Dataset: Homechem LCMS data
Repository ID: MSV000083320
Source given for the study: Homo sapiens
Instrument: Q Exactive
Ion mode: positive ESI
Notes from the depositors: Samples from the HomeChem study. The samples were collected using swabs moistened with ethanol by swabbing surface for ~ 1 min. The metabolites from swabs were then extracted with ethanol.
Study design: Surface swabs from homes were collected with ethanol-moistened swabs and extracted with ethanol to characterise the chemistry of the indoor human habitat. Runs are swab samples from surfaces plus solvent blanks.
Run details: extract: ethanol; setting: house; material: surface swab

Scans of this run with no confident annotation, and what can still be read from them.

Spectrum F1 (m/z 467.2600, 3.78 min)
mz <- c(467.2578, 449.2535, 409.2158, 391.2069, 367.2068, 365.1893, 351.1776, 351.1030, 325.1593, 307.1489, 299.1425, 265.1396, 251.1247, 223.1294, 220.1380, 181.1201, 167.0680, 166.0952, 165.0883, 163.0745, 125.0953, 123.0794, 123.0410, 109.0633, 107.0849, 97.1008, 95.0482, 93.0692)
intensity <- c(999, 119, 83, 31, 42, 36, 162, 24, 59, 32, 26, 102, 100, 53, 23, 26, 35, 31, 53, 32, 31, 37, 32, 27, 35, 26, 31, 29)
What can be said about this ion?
Low-mass fragments fit 107.0849 C8H11+, 97.1008 C7H13+, 93.0692 C7H9+.

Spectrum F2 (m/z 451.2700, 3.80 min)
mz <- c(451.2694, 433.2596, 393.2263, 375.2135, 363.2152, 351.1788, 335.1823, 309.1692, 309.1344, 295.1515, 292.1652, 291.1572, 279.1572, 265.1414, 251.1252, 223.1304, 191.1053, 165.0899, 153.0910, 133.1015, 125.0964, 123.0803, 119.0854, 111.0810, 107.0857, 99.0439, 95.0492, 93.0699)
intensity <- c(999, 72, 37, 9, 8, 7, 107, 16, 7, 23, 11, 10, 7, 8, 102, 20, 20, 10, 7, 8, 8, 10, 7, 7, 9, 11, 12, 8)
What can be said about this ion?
Mass differences fit H2O to 433.2596. Low-mass fragments fit 125.0964 C8H13O+, 123.0803 C8H11O+, 107.0857 C8H11+, 95.0492 C6H7O+, 93.0699 C7H9+.

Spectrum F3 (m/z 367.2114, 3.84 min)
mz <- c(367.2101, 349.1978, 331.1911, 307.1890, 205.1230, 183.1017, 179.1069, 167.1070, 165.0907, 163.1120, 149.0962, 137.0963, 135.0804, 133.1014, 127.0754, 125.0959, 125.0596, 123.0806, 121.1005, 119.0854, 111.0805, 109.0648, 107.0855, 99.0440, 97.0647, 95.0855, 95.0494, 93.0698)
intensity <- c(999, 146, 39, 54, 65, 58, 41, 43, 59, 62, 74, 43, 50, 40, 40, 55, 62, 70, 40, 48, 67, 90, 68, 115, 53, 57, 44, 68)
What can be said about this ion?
Tentative composition C20H31O6+.
